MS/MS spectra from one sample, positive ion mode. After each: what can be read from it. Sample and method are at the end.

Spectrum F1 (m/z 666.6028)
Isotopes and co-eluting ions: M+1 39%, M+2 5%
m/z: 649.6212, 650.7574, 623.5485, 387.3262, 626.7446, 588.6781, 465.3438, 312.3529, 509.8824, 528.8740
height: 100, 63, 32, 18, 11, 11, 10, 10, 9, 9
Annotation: Likely inorganic or metal-containing ion. Eluted at 105.0 min. CE 35.

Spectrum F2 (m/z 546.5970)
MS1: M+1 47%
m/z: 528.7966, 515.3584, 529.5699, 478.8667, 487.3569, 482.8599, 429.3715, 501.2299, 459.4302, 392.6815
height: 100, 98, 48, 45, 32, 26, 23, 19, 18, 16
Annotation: Mass differences fit NH3 to 529.5699. Eluted at 104.4 min. CE 35.

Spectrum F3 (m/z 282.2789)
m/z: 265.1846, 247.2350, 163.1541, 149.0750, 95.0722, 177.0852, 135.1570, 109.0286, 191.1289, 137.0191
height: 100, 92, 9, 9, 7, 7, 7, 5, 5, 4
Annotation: Tentative composition C18H36NO+. This scan alone may not settle the call. Some main peaks are unassigned, so the spectrum may be mixed. Eluted at 104.8 min. CE 35.

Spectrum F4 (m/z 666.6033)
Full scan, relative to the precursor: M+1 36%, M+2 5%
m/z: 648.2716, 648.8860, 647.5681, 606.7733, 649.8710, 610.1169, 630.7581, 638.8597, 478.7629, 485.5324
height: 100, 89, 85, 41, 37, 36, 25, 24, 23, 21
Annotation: Likely inorganic or metal-containing ion. Eluted at 104.3 min. CE 35.

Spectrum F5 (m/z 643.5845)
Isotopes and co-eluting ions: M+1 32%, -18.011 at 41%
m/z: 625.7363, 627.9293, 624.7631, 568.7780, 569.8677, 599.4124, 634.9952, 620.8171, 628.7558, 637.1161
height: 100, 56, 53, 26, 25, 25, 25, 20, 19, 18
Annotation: Likely inorganic or metal-containing ion. Eluted at 105.8 min. CE 35.

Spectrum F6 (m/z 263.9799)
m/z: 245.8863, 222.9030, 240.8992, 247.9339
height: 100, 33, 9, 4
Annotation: Likely inorganic or metal-containing ion. Eluted at 105.3 min. CE 35.

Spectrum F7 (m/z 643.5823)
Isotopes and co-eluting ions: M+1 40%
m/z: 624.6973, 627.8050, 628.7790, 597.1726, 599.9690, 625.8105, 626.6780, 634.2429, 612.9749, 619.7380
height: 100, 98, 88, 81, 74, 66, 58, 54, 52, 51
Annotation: Likely inorganic or metal-containing ion. Eluted at 106.3 min. CE 35.

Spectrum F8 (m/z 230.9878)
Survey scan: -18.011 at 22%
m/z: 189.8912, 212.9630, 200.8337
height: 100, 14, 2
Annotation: Likely inorganic or metal-containing ion. Eluted at 105.2 min. CE 35.

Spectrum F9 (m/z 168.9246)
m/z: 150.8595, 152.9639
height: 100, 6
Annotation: Likely inorganic or metal-containing ion. Eluted at 106.1 min. CE 35.

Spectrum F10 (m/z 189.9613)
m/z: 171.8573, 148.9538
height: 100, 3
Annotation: Likely inorganic or metal-containing ion. Eluted at 105.7 min. CE 35.

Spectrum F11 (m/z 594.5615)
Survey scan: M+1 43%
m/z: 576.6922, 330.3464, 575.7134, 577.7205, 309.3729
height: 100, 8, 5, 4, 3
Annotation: Likely inorganic or metal-containing ion. This scan alone may not settle the call. Eluted at 104.8 min. CE 35.

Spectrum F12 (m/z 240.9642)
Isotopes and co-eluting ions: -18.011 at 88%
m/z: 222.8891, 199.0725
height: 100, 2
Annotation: Likely inorganic or metal-containing ion. Eluted at 105.8 min. CE 35.

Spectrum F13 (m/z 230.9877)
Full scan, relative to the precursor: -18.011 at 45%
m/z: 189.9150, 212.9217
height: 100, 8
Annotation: Likely inorganic or metal-containing ion. Eluted at 105.1 min. CE 35.

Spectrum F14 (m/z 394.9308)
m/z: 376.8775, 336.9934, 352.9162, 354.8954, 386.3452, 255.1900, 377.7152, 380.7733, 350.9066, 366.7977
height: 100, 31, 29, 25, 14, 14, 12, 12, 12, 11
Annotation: Likely inorganic or metal-containing ion. The spectrum may be mixed. Eluted at 106.2 min. CE 35.

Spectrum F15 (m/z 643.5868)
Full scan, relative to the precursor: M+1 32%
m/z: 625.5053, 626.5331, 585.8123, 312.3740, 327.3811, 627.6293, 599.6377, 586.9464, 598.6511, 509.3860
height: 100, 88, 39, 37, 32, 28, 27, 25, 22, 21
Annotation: Likely inorganic or metal-containing ion. Eluted at 104.9 min. CE 35.

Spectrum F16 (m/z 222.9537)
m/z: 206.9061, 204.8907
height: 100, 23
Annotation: Likely inorganic or metal-containing ion. Eluted at 105.5 min. CE 35.

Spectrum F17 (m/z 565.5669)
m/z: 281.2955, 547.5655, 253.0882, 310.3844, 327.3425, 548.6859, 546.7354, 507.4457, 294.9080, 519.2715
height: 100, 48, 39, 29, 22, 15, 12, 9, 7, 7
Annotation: Tentative composition C36H73N2O2+. The spectrum may be mixed. Eluted at 104.9 min. CE 35.

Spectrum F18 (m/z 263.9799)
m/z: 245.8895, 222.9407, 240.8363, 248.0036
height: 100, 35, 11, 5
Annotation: Likely inorganic or metal-containing ion. Eluted at 105.2 min. CE 35.

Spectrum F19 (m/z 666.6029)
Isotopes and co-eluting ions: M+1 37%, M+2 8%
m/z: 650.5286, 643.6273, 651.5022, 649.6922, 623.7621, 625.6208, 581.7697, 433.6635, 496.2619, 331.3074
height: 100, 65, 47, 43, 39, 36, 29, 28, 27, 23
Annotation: Likely inorganic or metal-containing ion. Eluted at 104.1 min. CE 35.

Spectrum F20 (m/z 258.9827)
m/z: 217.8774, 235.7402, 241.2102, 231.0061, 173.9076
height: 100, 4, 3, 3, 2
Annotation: Tentative composition C7H8BrN4O2+. Some main peaks are unassigned, so the spectrum may be mixed. Eluted at 105.2 min. CE 35.

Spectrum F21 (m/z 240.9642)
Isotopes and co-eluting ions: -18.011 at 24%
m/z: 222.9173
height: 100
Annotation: Likely inorganic or metal-containing ion. Eluted at 106.2 min. CE 35.

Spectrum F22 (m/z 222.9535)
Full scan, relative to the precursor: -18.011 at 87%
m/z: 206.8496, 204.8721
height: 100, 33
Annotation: Likely inorganic or metal-containing ion. Eluted at 106.0 min. CE 35.

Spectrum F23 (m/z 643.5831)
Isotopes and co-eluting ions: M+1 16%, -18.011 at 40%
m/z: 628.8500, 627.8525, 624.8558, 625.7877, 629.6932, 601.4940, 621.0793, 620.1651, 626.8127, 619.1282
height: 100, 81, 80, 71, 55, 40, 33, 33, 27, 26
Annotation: Likely inorganic or metal-containing ion. Eluted at 105.4 min. CE 35.

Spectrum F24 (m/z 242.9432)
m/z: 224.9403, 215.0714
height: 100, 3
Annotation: Likely inorganic or metal-containing ion. The spectrum may be mixed. Eluted at 106.1 min. CE 35.

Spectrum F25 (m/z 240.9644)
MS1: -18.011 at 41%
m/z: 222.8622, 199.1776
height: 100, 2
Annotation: Likely inorganic or metal-containing ion. Eluted at 105.4 min. CE 35.

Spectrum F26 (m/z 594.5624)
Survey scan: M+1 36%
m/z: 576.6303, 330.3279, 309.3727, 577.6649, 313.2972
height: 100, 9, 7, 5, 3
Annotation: Likely inorganic or metal-containing ion. Eluted at 104.7 min. CE 35.

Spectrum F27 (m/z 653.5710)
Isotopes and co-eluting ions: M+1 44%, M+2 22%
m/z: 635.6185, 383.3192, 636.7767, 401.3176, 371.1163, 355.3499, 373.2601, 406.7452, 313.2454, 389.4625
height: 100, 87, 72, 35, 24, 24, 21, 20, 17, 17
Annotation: Tentative composition C40H77O6+. Some main peaks are unassigned, so the spectrum may be mixed. Eluted at 104.7 min. CE 35.

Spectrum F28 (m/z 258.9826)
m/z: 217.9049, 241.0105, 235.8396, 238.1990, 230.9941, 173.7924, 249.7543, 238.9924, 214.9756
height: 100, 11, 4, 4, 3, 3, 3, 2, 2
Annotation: Likely inorganic or metal-containing ion. Eluted at 105.2 min. CE 35.

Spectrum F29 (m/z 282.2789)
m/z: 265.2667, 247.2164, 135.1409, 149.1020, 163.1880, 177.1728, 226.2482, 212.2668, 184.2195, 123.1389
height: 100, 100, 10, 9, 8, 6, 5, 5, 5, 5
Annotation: Tentative composition C18H36NO+. This scan alone may not settle the call. Some main peaks are unassigned, so the spectrum may be mixed. Eluted at 104.8 min. CE 35.

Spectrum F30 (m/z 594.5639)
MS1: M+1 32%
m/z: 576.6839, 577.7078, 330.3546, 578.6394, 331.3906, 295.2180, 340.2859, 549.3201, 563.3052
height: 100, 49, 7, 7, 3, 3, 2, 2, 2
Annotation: Likely inorganic or metal-containing ion. Eluted at 104.8 min. CE 35.

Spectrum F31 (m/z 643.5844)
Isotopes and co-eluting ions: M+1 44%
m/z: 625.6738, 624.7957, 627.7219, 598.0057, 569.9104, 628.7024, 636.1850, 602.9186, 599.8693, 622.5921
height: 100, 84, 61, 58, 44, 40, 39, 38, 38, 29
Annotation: Likely inorganic or metal-containing ion. Eluted at 105.3 min. CE 35.

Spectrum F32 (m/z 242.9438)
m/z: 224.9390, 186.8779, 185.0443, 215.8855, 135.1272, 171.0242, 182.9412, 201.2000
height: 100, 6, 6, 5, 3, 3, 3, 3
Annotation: Likely inorganic or metal-containing ion. Eluted at 106.6 min. CE 35.

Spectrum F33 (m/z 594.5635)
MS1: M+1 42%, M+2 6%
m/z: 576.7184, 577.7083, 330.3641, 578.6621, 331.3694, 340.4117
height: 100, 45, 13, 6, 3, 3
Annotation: Likely inorganic or metal-containing ion. This scan alone may not settle the call. Eluted at 104.8 min. CE 35.

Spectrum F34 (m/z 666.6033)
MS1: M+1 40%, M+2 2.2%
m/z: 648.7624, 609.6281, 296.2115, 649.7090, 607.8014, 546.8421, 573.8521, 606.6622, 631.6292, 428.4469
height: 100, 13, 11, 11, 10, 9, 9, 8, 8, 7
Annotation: Likely inorganic or metal-containing ion. Eluted at 104.7 min. CE 35.

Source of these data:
MS platform: LTQ-FT (Thermo Fisher Scientific)
Run details: blank or medium control
Data set: LC-MS analysis of parsley
